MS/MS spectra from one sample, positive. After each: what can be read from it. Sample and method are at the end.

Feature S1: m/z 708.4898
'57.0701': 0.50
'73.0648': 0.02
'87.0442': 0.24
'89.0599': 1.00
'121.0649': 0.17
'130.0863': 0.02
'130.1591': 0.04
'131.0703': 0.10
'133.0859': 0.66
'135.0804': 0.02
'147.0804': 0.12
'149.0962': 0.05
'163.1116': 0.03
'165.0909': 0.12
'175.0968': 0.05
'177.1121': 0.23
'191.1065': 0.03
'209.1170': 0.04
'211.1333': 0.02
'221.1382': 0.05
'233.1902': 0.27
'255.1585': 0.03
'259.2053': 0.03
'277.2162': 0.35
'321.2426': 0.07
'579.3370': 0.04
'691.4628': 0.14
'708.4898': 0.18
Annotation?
[M+NH4]+ of C36H66O12; best candidate, uncertain: Octoxynol-11, CC(C)(C)CC(C)(C)c1ccc(OCCOCCOCCOCCOCCOCCOCCOCCOCCOCCOCCO)cc1. Likely class: Benzene and substituted derivatives. (p = 0.65). Eluted at 7.8 min.
Chance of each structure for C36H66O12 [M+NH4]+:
Octoxynol-11, CC(C)(C)CC(C)(C)c1ccc(OCCOCCOCCOCCOCCOCCOCCOCCOCCOCCOCCO)cc1 0.65
CCCCCCCCc1ccc(OCCOCCOCCOCCOCCOCCOCCOCCOCCOCCOCCO)cc1 0.03
something else 0.32
Fragment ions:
57.0701 C4H9+
87.0442 C4H7O2+
89.0599 C4H9O2+
121.0649 C8H9O+
131.0703 C6H11O3+
133.0859 C6H13O3+
147.0804 C10H11O+
149.0962 C10H13O+
165.0909 C10H13O2+
175.0968 C8H15O4+
177.1121 C8H17O4+
221.1382 C10H21O5+
233.1902 C16H25O+
277.2162 C18H29O2+
321.2426 C20H33O3+
691.4628 C36H67O12+
708.4898 C36H70NO12+ (precursor)

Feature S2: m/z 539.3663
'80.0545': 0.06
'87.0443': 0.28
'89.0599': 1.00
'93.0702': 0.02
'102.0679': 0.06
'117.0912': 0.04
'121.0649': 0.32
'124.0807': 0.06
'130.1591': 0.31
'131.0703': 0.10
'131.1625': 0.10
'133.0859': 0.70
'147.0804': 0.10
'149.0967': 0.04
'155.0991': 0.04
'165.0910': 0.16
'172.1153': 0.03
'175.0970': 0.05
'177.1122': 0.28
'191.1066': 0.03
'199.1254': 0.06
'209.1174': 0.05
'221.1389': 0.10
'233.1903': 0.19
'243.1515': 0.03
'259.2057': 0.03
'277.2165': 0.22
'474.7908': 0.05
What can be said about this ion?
Small ions: 133.0859 C6H13O3+, 131.0703 C6H11O3+, 130.1591 C8H20N+, 121.0649 C8H9O+, 89.0599 C4H9O2+, 87.0443 C4H7O2+. Eluted at 8.0 min.

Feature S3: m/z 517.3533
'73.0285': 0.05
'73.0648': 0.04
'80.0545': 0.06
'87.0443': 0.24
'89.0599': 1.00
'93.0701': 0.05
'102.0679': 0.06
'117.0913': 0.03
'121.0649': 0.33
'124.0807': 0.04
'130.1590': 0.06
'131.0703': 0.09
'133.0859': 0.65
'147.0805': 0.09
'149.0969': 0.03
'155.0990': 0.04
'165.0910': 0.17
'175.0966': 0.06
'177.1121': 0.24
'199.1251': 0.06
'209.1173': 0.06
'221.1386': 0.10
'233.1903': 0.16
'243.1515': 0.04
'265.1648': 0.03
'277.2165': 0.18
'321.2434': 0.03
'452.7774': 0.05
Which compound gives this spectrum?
Ion C31H49O6+, likely [M+H]+ of C31H48O6; structure open. (p = 0.76). Eluted at 8.0 min.
Fragment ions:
73.0285 C3H5O2+
87.0443 C4H7O2+
93.0701 C7H9+
121.0649 C8H9O+
131.0703 C6H11O3+
147.0805 C10H11O+
165.0910 C10H13O2+
175.0966 C8H15O4+
209.1173 C12H17O3+
233.1903 C16H25O+
277.2165 C18H29O2+

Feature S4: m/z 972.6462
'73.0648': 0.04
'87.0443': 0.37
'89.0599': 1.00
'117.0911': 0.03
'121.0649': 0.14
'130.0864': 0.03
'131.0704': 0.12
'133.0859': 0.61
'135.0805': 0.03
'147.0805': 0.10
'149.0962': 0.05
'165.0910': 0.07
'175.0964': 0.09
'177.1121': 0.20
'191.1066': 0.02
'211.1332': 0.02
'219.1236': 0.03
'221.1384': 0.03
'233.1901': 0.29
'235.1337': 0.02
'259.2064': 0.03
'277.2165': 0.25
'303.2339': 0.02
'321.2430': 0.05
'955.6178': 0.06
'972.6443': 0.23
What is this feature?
Ion C48H94NO18+, likely [M+NH4]+ of C48H90O18; structure open. (p = 0.71). Eluted at 8.0 min.
Chance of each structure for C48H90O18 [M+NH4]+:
CC(C)(C)CC(C)(C)c1ccc(OCCOCCOCCOCCOCCOCCOCCOCCOCCOCCOCCOCCOCCOCCOCCOCCOCCO)cc1 0.41
CCCCCCCCc1ccc(OCCOCCOCCOCCOCCOCCOCCOCCOCCOCCOCCOCCOCCOCCOCCOCCOCCO)cc1 0.09
something else 0.50
Fragment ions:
73.0648 C4H9O+
87.0443 C4H7O2+
89.0599 C4H9O2+
121.0649 C8H9O+
131.0704 C6H11O3+
133.0859 C6H13O3+
147.0805 C10H11O+
149.0962 C10H13O+
165.0910 C10H13O2+
175.0964 C8H15O4+
177.1121 C8H17O4+
233.1901 C16H25O+
277.2165 C18H29O2+
321.2430 C20H33O3+
955.6178 C48H91O18+
972.6443 C48H94NO18+ (precursor)

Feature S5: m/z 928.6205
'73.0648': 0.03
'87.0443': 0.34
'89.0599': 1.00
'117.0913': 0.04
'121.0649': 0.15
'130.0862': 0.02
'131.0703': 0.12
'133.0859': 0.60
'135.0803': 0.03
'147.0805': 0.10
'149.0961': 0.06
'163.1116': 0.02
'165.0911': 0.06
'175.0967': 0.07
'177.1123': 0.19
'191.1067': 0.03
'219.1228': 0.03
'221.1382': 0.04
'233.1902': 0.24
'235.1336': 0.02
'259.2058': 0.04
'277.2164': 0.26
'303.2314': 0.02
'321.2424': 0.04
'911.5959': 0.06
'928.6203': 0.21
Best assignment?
Tentatively CC(C)(C)CC(C)(C)c1ccc(OCCOCCOCCOCCOCCOCCOCCOCCOCCOCCOCCOCCOCCOCCOCCOCCO)cc1 or a related isomer (C46H86O17, [M+NH4]+). (p = 0.51). Eluted at 8.0 min.
Chance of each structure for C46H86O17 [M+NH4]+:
CC(C)(C)CC(C)(C)c1ccc(OCCOCCOCCOCCOCCOCCOCCOCCOCCOCCOCCOCCOCCOCCOCCOCCO)cc1 0.32
CCCCCCCCc1ccc(OCCOCCOCCOCCOCCOCCOCCOCCOCCOCCOCCOCCOCCOCCOCCOCCO)cc1 0.14
something else 0.54
Fragment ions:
87.0443 C4H7O2+
89.0599 C4H9O2+
121.0649 C8H9O+
131.0703 C6H11O3+
133.0859 C6H13O3+
147.0805 C10H11O+
149.0961 C10H13O+
165.0911 C10H13O2+
175.0967 C8H15O4+
177.1123 C8H17O4+
233.1902 C16H25O+
277.2164 C18H29O2+
321.2424 C20H33O3+
911.5959 C46H87O17+
928.6203 C46H90NO17+ (precursor)

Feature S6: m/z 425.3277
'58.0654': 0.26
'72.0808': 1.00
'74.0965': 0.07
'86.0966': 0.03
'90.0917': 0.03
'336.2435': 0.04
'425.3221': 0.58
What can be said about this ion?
Formula candidates: C26H41N4O+ (score 0.63, explains 91%). If right, neutral C26H40N4O, [M+H]+. Under C26H41N4O+: assigned ions: 74.0965 C4H12N+, 72.0808 C4H10N+, 58.0654 C3H8N+. Eluted at 8.1 min.

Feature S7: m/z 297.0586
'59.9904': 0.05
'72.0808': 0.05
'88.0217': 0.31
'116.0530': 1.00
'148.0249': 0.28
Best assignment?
Best ion formula, uncertain: C9H17N2O5S2+. A better scan would help confirm this. (p = 0.77). Eluted at 8.1 min.
Fragment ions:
59.9904 CH2NS+
72.0808 C4H10N+
88.0217 C3H6NS+
116.0530 C5H10NS+

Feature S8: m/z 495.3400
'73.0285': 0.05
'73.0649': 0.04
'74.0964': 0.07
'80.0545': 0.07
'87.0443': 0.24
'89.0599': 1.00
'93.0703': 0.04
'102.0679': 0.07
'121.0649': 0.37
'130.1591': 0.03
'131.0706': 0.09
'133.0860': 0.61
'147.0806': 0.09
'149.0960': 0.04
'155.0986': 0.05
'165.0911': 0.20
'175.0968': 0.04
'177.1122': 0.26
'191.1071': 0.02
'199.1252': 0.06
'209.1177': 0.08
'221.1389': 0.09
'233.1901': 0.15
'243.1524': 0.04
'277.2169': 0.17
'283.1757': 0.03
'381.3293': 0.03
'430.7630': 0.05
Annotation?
Small ions: 133.0860 C6H13O3+, 131.0706 C6H11O3+, 121.0649 C8H9O+, 89.0599 C4H9O2+, 87.0443 C4H7O2+, 74.0964 C4H12N+, 73.0285 C3H5O2+. Eluted at 8.1 min.

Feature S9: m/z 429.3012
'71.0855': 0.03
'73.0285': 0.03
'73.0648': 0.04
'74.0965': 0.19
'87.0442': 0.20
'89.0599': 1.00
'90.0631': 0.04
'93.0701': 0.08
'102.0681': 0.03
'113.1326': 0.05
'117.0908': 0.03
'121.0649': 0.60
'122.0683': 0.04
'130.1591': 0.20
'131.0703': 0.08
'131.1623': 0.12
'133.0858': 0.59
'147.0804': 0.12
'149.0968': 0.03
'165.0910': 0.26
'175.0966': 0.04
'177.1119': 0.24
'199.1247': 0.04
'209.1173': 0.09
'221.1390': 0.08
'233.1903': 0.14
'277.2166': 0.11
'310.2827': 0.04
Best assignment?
Best ion formula, uncertain: C27H41O4+. This spectrum alone may not be enough to confirm it. (p = 0.75). Eluted at 8.1 min.
Chance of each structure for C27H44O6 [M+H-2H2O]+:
Ecdysone, CC(C(O)CCC(C)(C)O)C1CCC2(O)C3=CC(=O)C4CC(O)C(O)CC4(C)C3CCC12C 0.47
something else 0.53
Fragment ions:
73.0648 C4H9O+
87.0442 C4H7O2+
93.0701 C7H9+
113.1326 C8H17+
121.0649 C8H9O+
131.0703 C6H11O3+
147.0804 C10H11O+
165.0910 C10H13O2+
175.0966 C8H15O4+
209.1173 C12H17O3+
233.1903 C16H25O+
277.2166 C18H29O2+

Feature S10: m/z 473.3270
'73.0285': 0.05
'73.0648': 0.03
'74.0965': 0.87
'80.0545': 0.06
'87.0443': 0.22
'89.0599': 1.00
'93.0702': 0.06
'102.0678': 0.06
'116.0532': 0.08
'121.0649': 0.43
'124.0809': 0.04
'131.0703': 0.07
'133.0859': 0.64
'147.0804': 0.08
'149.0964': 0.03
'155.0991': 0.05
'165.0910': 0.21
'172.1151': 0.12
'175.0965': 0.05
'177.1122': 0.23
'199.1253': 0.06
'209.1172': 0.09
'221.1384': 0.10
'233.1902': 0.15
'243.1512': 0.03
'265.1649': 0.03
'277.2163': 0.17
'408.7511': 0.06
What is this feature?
Ion C29H45O5+, likely [M+H]+ of C29H44O5; structure open. (p = 0.76). Eluted at 8.1 min.
Fragment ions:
73.0285 C3H5O2+
87.0443 C4H7O2+
93.0702 C7H9+
121.0649 C8H9O+
131.0703 C6H11O3+
147.0804 C10H11O+
165.0910 C10H13O2+
175.0965 C8H15O4+
209.1172 C12H17O3+
233.1902 C16H25O+
277.2163 C18H29O2+

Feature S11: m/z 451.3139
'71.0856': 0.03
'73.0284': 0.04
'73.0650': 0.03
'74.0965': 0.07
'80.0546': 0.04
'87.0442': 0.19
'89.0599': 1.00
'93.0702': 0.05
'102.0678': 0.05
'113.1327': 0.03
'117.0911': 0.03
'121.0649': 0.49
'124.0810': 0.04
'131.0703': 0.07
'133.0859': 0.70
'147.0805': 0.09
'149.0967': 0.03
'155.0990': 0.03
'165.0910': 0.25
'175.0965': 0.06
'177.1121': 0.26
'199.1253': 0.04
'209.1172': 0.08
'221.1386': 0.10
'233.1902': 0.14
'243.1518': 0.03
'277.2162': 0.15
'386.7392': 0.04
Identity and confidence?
Small ions: 133.0859 C6H13O3+, 131.0703 C6H11O3+, 121.0649 C8H9O+, 93.0702 C7H9+, 89.0599 C4H9O2+, 87.0442 C4H7O2+, 74.0965 C4H12N+. Eluted at 8.1 min.

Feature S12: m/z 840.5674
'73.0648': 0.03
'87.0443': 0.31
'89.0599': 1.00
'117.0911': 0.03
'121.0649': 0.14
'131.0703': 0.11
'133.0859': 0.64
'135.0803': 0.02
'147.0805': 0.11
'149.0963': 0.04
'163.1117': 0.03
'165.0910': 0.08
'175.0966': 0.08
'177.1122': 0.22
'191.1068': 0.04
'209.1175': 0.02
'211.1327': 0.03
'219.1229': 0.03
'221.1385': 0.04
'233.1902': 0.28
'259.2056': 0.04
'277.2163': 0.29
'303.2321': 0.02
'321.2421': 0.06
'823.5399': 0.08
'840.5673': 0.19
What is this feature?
Ion C42H82NO15+, likely [M+NH4]+ of C42H78O15; structure open. (p = 0.74). Eluted at 8.2 min.
Chance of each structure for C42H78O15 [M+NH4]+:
Triton X-100.14, CC(C)(C)CC(C)(C)c1ccc(OCCOCCOCCOCCOCCOCCOCCOCCOCCOCCOCCOCCOCCOCCO)cc1 0.30
CCCCCCCCc1ccc(OCCOCCOCCOCCOCCOCCOCCOCCOCCOCCOCCOCCOCCOCCO)cc1 0.15
something else 0.55
Fragment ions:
87.0443 C4H7O2+
89.0599 C4H9O2+
121.0649 C8H9O+
131.0703 C6H11O3+
133.0859 C6H13O3+
147.0805 C10H11O+
165.0910 C10H13O2+
175.0966 C8H15O4+
177.1122 C8H17O4+
221.1385 C10H21O5+
233.1902 C16H25O+
277.2163 C18H29O2+
321.2421 C20H33O3+
823.5399 C42H79O15+
840.5673 C42H82NO15+ (precursor)

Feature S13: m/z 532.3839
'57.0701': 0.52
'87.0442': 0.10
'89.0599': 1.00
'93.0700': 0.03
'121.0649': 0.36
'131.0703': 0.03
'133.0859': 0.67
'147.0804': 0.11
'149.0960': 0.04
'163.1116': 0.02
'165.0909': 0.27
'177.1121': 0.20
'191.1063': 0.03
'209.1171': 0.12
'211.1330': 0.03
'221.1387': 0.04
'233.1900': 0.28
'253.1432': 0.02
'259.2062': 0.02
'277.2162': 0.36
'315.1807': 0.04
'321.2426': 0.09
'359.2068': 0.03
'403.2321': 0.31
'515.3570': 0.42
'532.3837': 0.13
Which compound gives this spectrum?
[M+NH4]+ of C28H50O8, probably CC(C)(C)CC(C)(C)c1ccc(OCCOCCOCCOCCOCCOCCOCCO)cc1. (p = 0.75). Eluted at 8.2 min.
Chance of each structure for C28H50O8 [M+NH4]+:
CC(C)(C)CC(C)(C)c1ccc(OCCOCCOCCOCCOCCOCCOCCO)cc1 0.75
something else 0.25
Fragment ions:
57.0701 C4H9+
87.0442 C4H7O2+
121.0649 C8H9O+
147.0804 C10H11O+
165.0909 C10H13O2+
209.1171 C12H17O3+
233.1900 C16H25O+
277.2162 C18H29O2+
403.2321 C20H35O8+
515.3570 C28H51O8+
532.3837 C28H54NO8+ (precursor)

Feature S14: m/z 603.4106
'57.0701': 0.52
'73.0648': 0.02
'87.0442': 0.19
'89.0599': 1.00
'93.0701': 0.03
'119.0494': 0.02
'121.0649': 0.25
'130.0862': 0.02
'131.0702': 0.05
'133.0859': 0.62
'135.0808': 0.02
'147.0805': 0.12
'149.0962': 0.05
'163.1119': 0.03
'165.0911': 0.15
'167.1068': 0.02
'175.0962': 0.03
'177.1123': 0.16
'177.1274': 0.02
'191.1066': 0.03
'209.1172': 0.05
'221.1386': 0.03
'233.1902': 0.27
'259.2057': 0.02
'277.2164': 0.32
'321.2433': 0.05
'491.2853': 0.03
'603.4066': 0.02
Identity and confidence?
[M+H]+ of C32H58O10; best candidate, uncertain: Igepal CA, CC(C)(C)CC(C)(C)c1ccc(OCCOCCOCCOCCOCCOCCOCCOCCOCCO)cc1. (p = 0.58). Eluted at 8.2 min.
Chance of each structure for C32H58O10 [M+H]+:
Igepal CA, CC(C)(C)CC(C)(C)c1ccc(OCCOCCOCCOCCOCCOCCOCCOCCOCCO)cc1 0.58
something else 0.42
Fragment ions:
57.0701 C4H9+
87.0442 C4H7O2+
89.0599 C4H9O2+
121.0649 C8H9O+
131.0702 C6H11O3+
133.0859 C6H13O3+
147.0805 C10H11O+
149.0962 C10H13O+
165.0911 C10H13O2+
177.1123 C8H17O4+
209.1172 C12H17O3+
233.1902 C16H25O+
277.2164 C18H29O2+
321.2433 C20H33O3+
603.4066 C32H59O10+ (precursor)

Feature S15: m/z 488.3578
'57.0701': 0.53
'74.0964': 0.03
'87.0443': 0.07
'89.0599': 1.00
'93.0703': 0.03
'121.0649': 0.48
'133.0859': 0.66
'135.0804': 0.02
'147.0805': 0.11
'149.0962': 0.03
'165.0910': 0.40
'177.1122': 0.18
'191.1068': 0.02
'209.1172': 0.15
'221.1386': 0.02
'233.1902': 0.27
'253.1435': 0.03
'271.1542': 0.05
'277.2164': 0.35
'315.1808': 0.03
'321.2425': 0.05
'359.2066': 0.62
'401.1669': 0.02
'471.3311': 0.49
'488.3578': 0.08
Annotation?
[M+NH4]+ of C26H46O7, probably CC(C)(C)CC(C)(C)c1ccc(OCCOCCOCCOCCOCCOCCO)cc1. (p = 0.78). Eluted at 8.2 min.
Chance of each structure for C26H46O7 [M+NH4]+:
CC(C)(C)CC(C)(C)c1ccc(OCCOCCOCCOCCOCCOCCO)cc1 0.78
something else 0.22
Fragment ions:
57.0701 C4H9+
87.0443 C4H7O2+
121.0649 C8H9O+
147.0805 C10H11O+
165.0910 C10H13O2+
209.1172 C12H17O3+
233.1902 C16H25O+
271.1542 C14H23O5+
359.2066 C18H31O7+
471.3311 C26H47O7+
488.3578 C26H50NO7+ (precursor)

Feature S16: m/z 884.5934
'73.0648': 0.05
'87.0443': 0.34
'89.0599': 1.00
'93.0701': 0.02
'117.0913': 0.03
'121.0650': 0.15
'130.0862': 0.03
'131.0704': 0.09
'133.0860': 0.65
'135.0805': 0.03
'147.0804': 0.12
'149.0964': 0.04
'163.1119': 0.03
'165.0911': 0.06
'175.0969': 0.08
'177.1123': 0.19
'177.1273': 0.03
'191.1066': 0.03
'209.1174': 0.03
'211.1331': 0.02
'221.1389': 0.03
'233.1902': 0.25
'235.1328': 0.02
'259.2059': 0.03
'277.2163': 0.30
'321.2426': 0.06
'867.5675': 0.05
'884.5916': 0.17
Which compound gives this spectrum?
Ion C44H86NO16+, likely [M+NH4]+ of C44H82O16; structure open. (p = 0.71). Eluted at 8.3 min.
Chance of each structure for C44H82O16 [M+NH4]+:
CC(C)(C)CC(C)(C)c1ccc(OCCOCCOCCOCCOCCOCCOCCOCCOCCOCCOCCOCCOCCOCCOCCO)cc1 0.41
something else 0.59
Fragment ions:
73.0648 C4H9O+
87.0443 C4H7O2+
89.0599 C4H9O2+
121.0650 C8H9O+
131.0704 C6H11O3+
133.0860 C6H13O3+
147.0804 C10H11O+
149.0964 C10H13O+
165.0911 C10H13O2+
175.0969 C8H15O4+
177.1123 C8H17O4+
233.1902 C16H25O+
277.2163 C18H29O2+
321.2426 C20H33O3+
867.5675 C44H83O16+
884.5916 C44H86NO16+ (precursor)

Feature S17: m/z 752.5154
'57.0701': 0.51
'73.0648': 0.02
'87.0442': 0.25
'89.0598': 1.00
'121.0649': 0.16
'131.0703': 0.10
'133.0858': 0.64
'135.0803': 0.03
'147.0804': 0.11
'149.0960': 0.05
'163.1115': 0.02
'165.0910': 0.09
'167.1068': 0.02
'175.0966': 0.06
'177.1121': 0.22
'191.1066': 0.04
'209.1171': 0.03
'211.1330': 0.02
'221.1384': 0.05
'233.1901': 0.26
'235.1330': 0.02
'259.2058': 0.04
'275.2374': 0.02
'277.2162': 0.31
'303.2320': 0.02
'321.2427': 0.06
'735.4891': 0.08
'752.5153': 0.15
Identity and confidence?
[M+NH4]+ of C38H70O13, probably CC(C)(C)CC(C)(C)c1ccc(OCCOCCOCCOCCOCCOCCOCCOCCOCCOCCOCCOCCO)cc1. Likely class: Benzene and substituted derivatives. (p = 0.74). Eluted at 8.3 min.
Chance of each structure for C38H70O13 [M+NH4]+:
CC(C)(C)CC(C)(C)c1ccc(OCCOCCOCCOCCOCCOCCOCCOCCOCCOCCOCCOCCO)cc1 0.74
CCCCCCCCc1ccc(OCCOCCOCCOCCOCCOCCOCCOCCOCCOCCOCCOCCO)cc1 0.04
something else 0.22
Fragment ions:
57.0701 C4H9+
87.0442 C4H7O2+
89.0598 C4H9O2+
121.0649 C8H9O+
131.0703 C6H11O3+
133.0858 C6H13O3+
147.0804 C10H11O+
149.0960 C10H13O+
165.0910 C10H13O2+
175.0966 C8H15O4+
177.1121 C8H17O4+
221.1384 C10H21O5+
233.1901 C16H25O+
277.2162 C18H29O2+
321.2427 C20H33O3+
735.4891 C38H71O13+
752.5153 C38H74NO13+ (precursor)

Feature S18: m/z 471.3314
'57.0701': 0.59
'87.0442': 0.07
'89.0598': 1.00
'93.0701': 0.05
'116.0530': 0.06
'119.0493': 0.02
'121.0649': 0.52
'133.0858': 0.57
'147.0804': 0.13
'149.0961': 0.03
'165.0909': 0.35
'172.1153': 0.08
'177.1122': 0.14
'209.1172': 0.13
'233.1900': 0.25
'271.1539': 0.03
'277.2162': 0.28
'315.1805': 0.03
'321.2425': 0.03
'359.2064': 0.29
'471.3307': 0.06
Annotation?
[M+H]+ of C26H46O7, probably CC(C)(C)CC(C)(C)c1ccc(OCCOCCOCCOCCOCCOCCO)cc1. (p = 0.73). Eluted at 8.3 min.
Chance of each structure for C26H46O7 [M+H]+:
CC(C)(C)CC(C)(C)c1ccc(OCCOCCOCCOCCOCCOCCO)cc1 0.73
something else 0.27
Fragment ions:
57.0701 C4H9+
87.0442 C4H7O2+
93.0701 C7H9+
121.0649 C8H9O+
147.0804 C10H11O+
165.0909 C10H13O2+
209.1172 C12H17O3+
233.1900 C16H25O+
277.2162 C18H29O2+
359.2064 C18H31O7+
471.3307 C26H47O7+ (precursor)

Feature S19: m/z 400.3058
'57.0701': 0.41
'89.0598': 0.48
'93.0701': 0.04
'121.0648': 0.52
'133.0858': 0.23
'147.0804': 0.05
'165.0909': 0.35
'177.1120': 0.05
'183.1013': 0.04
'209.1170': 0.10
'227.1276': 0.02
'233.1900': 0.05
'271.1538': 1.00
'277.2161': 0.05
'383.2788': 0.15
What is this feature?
[M+NH4]+ of C22H38O5, probably Triton X-45(n=4), CC(C)(C)CC(C)(C)c1ccc(OCCOCCOCCOCCO)cc1. (p = 0.80). Eluted at 8.3 min.
Chance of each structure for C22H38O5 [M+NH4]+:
Triton X-45(n=4), CC(C)(C)CC(C)(C)c1ccc(OCCOCCOCCOCCO)cc1 0.80
something else 0.20
Fragment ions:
57.0701 C4H9+
121.0648 C8H9O+
147.0804 C10H11O+
165.0909 C10H13O2+
209.1170 C12H17O3+
271.1538 C14H23O5+
383.2788 C22H39O5+

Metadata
Organism listed for the study: Cyanobacteria
Mass spectrometer: Q Exactive
Study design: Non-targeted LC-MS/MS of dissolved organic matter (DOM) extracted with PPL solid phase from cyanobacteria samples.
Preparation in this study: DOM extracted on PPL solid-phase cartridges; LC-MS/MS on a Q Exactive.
Extract: PPL solid phase extraction
Material: dissolved organic matter PPL extract
Study: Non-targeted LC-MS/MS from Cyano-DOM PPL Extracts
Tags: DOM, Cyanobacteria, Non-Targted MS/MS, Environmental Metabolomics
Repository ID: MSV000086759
